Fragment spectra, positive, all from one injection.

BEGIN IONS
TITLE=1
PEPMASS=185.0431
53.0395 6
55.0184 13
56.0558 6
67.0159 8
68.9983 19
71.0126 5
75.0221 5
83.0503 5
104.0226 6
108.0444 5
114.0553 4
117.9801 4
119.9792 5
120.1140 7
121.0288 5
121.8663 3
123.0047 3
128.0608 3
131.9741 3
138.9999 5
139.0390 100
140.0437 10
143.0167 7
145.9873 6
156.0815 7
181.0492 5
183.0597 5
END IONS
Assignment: Likely formula C8H8O5 ([M+H]+, ion C8H9O5+). RT 2.7 min.
Peaks:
- 53.0395 C4H5+
- 55.0184 C3H3O+
- 71.0126 C3H3O2+
- 121.0288 C7H5O2+
- 139.0390 C7H7O3+

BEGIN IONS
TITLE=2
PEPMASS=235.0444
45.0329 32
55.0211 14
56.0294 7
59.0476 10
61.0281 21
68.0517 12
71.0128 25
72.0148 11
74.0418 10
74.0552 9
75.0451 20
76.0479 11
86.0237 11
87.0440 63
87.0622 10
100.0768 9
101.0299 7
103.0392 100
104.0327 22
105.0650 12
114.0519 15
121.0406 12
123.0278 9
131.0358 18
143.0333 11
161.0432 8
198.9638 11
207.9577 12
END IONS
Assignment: Best ion formula, uncertain: C8H11O8+. RT 2.9 min.
Peaks:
- 45.0329 C2H5O+
- 61.0281 C2H5O2+
- 71.0128 C3H3O2+
- 87.0440 C4H7O2+
- 103.0392 C4H7O3+
- 123.0278 C3H7O5+
- 143.0333 C6H7O4+
- 161.0432 C6H9O5+

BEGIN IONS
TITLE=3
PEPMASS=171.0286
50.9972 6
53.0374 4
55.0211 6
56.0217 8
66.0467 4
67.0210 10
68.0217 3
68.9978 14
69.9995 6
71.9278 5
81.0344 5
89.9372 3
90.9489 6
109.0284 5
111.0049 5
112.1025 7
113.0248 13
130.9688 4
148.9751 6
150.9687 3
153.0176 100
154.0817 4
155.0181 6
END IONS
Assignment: Likely formula C7H6O5 ([M+H]+, ion C7H7O5+). This scan alone may not settle the call. RT 3.2 min.
Peaks:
- 68.9978 C3HO2+
- 81.0344 C5H5O+
- 109.0284 C6H5O2+
- 153.0176 C7H5O4+
Structure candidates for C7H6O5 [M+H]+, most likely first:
- 35% Gallic acid, O=C(O)c1cc(O)c(O)c(O)c1
- 8% Phloroglucinol carboxylic acid, O=C(O)c1c(O)cc(O)cc1O
- 3% 2-hydroperoxy-4-hydroxybenzoic acid, O=C(O)c1ccc(O)cc1OO
- 54% not listed

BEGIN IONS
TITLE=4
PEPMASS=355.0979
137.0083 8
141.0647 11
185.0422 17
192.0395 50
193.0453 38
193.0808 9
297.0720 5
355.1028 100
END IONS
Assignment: Neutral losses: C6H10O5 to 193.0453. RT 3.3 min.

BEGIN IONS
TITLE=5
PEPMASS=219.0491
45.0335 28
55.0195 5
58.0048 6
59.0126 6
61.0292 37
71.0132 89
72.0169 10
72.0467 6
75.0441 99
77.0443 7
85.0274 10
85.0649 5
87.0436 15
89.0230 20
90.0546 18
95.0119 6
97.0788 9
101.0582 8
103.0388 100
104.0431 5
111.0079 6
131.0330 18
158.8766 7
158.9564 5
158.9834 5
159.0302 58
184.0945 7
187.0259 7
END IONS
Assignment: Likely formula C8H10O7 ([M+H]+, ion C8H11O7+). RT 3.4 min.
Peaks:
- 45.0335 C2H5O+
- 59.0126 C2H3O2+
- 61.0292 C2H5O2+
- 71.0132 C3H3O2+
- 75.0441 C3H7O2+
- 85.0274 C4H5O2+
- 85.0649 C5H9O+
- 87.0436 C4H7O2+
- 89.0230 C3H5O3+
- 95.0119 C5H3O2+
- 103.0388 C4H7O3+
- 111.0079 C5H3O3+
- 131.0330 C5H7O4+

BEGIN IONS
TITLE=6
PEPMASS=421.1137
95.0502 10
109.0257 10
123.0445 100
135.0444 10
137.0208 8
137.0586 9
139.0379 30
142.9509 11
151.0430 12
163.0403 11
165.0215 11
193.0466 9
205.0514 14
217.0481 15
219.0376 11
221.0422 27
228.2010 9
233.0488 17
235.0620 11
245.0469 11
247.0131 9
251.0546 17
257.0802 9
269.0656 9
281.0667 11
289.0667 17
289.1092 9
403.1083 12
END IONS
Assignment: Best ion formula, uncertain: C20H21O10+. This scan alone may not settle the call. RT 3.4 min.

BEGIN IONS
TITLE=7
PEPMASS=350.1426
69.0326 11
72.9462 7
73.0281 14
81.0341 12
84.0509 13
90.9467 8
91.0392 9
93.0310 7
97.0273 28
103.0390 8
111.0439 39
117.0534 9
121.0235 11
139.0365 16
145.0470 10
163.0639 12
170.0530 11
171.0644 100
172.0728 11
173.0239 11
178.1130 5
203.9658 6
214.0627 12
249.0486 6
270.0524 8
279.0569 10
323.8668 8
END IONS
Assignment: Best ion formula, uncertain: C14H24NO9+. RT 3.4 min.
Peaks:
- 69.0326 C4H5O+
- 73.0281 C3H5O2+
- 81.0341 C5H5O+
- 91.0392 C3H7O3+
- 103.0390 C4H7O3+
- 111.0439 C6H7O2+
- 171.0644 C8H11O4+
- 214.0627 C13H10O3+•
Structure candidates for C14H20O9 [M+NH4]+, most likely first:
- 19% Koaburaside, COc1cc(OC2OC(CO)C(O)C(O)C2O)cc(OC)c1O
- 6% COc1ccc(O)c(OC2OC(CO)C(O)C(O)C2O)c1OC
- 5% Leonuriside A, COc1cc(O)cc(OC)c1OC1OC(CO)C(O)C(O)C1O
- 70% not listed

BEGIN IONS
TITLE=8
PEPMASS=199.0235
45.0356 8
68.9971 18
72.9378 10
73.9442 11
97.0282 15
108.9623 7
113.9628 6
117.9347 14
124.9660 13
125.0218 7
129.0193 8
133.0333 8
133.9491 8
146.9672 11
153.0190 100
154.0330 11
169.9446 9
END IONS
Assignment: Best ion formula, uncertain: C8H7O6+. RT 3.4 min.
Peaks:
- 68.9971 C3HO2+
- 97.0282 C5H5O2+
- 153.0190 C7H5O4+

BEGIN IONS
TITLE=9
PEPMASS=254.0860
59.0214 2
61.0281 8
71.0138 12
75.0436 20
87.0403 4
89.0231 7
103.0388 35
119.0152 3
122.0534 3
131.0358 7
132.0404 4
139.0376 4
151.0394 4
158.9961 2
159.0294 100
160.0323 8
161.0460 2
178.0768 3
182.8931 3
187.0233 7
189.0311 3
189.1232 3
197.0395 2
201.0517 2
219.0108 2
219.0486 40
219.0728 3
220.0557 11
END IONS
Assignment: Best ion formula, uncertain: C8H16NO8+. This scan alone may not settle the call. RT 3.4 min.
Peaks:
- 61.0281 C2H5O2+
- 75.0436 C3H7O2+
- 89.0231 C3H5O3+
- 103.0388 C4H7O3+
- 159.0294 C6H7O5+
- 187.0233 C7H7O6+
- 219.0486 C8H11O7+

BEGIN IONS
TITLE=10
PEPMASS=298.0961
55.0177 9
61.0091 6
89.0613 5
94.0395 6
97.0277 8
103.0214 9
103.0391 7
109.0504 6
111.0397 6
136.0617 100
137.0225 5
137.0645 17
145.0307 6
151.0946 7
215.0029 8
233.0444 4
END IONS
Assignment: Tentatively 5'-methylthioadenosine, CSCC1OC(n2cnc3c(N)ncnc32)C(O)C1O or a related isomer (C11H15N5O3S, [M+H]+). RT 3.7 min.
Peaks:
- 55.0177 C3H3O+
- 94.0395 C4H4N3+
- 97.0277 C5H5O2+
- 103.0214 C4H7OS+
- 103.0391 C4H7O3+
- 109.0504 C4H5N4+
- 136.0617 C5H6N5+
- 137.0225 C7H5O3+
- 145.0307 C6H9O2S+
Structure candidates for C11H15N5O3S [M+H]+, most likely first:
- 43% 5'-methylthioadenosine, CSCC1OC(n2cnc3c(N)ncnc32)C(O)C1O
- 9% CSC1C(O)C(CO)OC1n1cnc2c(N)ncnc21
- 48% not listed

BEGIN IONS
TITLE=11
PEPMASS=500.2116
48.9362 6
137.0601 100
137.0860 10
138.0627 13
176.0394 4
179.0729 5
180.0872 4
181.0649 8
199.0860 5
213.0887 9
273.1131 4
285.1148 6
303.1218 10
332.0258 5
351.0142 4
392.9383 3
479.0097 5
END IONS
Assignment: Likely formula C23H30O11 ([M+NH4]+, ion C23H34NO11+). This scan alone may not settle the call. RT 3.8 min.
Peaks:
- 137.0601 C8H9O2+
- 181.0649 C13H9O+
- 303.1218 C17H19O5+
- 332.0258 C11H10NO11+

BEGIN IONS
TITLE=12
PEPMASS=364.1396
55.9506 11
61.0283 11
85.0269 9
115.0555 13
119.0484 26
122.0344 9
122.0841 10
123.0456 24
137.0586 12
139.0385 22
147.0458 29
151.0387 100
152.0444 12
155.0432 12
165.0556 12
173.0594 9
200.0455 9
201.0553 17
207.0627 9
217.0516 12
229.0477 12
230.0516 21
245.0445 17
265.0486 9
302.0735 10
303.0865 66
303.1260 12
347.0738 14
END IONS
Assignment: Best ion formula, uncertain: C18H22NO7+. This scan alone may not settle the call. RT 4.2 min.
Peaks:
- 61.0283 C2H5O2+
- 119.0484 C8H7O+
- 137.0586 C8H9O2+
- 139.0385 C7H7O3+
- 151.0387 C8H7O3+
- 173.0594 C11H9O2+
- 201.0553 C12H9O3+
- 245.0445 C13H9O5+
- 265.0486 C16H9O4+
- 303.0865 C16H15O6+

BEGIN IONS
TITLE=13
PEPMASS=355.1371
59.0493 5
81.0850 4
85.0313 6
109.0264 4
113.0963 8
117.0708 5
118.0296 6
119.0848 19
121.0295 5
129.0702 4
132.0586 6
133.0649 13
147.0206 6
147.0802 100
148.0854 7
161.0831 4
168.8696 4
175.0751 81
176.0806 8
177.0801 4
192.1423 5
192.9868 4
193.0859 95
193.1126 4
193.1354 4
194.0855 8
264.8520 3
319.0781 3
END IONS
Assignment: Likely formula C17H22O8 ([M+H]+, ion C17H23O8+). RT 4.2 min.
Peaks:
- 59.0493 C3H7O+
- 113.0963 C7H13O+
- 119.0848 C9H11+
- 133.0649 C9H9O+
- 147.0802 C10H11O+
- 175.0751 C11H11O2+
- 193.0859 C11H13O3+
Structure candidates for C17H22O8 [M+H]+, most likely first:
- 10% CC1CC(=O)c2c(O)cccc2C1OC1OC(CO)C(O)C(O)C1O
- 3% Cc1ccc(OC2OC(CO)C(O)C(O)C2O)c2c1CC(C)OC2=O (in silico)
- 87% not listed

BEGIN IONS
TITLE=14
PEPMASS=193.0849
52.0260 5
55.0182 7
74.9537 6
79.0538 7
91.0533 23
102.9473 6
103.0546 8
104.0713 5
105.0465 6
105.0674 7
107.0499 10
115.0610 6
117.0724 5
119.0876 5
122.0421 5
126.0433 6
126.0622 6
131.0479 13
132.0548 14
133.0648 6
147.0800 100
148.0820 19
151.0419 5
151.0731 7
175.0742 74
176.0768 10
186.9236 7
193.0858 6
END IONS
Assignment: Composition C11H13O3+; not identified further. This scan alone may not settle the call. RT 4.2 min.
Peaks:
- 55.0182 C3H3O+
- 79.0538 C6H7+
- 91.0533 C7H7+
- 103.0546 C8H7+
- 107.0499 C7H7O+
- 133.0648 C9H9O+
- 147.0800 C10H11O+
- 175.0742 C11H11O2+
- 193.0858 C11H13O3+ (precursor)

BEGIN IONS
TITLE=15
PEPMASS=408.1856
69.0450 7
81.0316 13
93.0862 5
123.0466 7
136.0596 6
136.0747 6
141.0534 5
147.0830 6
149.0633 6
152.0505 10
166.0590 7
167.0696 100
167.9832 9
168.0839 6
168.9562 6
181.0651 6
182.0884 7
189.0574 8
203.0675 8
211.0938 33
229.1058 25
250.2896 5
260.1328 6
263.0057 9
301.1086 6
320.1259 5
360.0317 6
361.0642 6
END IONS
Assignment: Best ion formula, uncertain: C17H30NO10+. RT 4.3 min.
Peaks:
- 167.0696 C9H11O3+
- 181.0651 C13H9O+
- 229.1058 C11H17O5+
Structure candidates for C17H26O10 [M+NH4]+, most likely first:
- 8% COc1cc(CC(O)COC2OC(CO)C(O)C(O)C2O)cc(OC)c1O
- 6% Todatriol glucoside, COc1cc(CC(O)COC2OC(CO)C(O)C(O)C2O)cc(O)c1OC
- 3% CC(=O)OC1(C)CC(O)C2C(O)=COC(OC3OC(CO)CC(O)C3O)C21
- 83% not listed

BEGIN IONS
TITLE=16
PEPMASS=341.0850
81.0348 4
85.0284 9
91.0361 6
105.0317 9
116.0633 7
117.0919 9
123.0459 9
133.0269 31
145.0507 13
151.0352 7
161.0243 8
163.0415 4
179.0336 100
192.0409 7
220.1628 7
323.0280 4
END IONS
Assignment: Composition C15H17O9+; not identified further. This scan alone may not settle the call. RT 4.3 min.
Peaks:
- 85.0284 C4H5O2+
- 179.0336 C9H7O4+
Structure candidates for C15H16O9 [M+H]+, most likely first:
- 13% Esculin, O=c1ccc2cc(OC3OC(CO)C(O)C(O)C3O)c(O)cc2o1
- 7% O=c1ccc2c(O)cc(OC3OC(CO)C(O)C(O)C3O)cc2o1
- 6% Daphnin, O=c1ccc2ccc(OC3OC(CO)C(O)C(O)C3O)c(O)c2o1
- 74% not listed

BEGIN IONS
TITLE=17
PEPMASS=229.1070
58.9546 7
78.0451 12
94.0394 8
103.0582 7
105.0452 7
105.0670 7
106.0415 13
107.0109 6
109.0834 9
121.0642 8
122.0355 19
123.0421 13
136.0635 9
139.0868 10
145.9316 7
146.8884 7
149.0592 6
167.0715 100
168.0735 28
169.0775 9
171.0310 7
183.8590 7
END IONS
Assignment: Composition C11H17O5+; not identified further. This scan alone may not settle the call. RT 4.3 min.

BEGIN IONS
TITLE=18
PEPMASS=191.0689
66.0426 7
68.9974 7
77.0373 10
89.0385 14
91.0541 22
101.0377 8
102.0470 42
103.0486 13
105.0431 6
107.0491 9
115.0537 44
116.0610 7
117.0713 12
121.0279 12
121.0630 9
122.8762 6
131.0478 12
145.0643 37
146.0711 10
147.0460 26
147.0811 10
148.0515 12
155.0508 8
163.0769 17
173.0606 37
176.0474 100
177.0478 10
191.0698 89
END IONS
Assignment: Composition C11H11O3+; not identified further. This scan alone may not settle the call. RT 4.4 min.
Peaks:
- 68.9974 C3HO2+
- 89.0385 C7H5+
- 91.0541 C7H7+
- 101.0377 C8H5+
- 102.0470 C8H6+•
- 107.0491 C7H7O+
- 115.0537 C9H7+
- 121.0279 C7H5O2+
- 145.0643 C10H9O+
- 147.0811 C10H11O+
- 176.0474 C10H8O3+•
- 191.0698 C11H11O3+ (precursor)

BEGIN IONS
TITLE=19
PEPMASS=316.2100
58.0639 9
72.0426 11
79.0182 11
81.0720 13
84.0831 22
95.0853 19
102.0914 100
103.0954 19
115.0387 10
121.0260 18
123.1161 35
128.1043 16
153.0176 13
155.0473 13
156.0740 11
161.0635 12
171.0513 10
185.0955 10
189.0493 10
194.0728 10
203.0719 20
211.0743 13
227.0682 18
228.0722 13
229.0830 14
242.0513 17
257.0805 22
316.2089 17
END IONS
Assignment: Composition C16H30NO5+; not identified further. This scan alone may not settle the call. RT 4.4 min.

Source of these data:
Source: Nepenthes x ventrata
Instrument: Bruker Daltonics maXis series
Preparation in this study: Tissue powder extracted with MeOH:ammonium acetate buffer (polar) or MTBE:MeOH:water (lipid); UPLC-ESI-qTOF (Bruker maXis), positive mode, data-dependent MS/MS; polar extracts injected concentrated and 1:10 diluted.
Method: concentrated injection, positive mode
Treatment: untreated (no prey)
Time: 72 h
Extract: polar (methanol buffer)
Material: leaf blade
Dataset: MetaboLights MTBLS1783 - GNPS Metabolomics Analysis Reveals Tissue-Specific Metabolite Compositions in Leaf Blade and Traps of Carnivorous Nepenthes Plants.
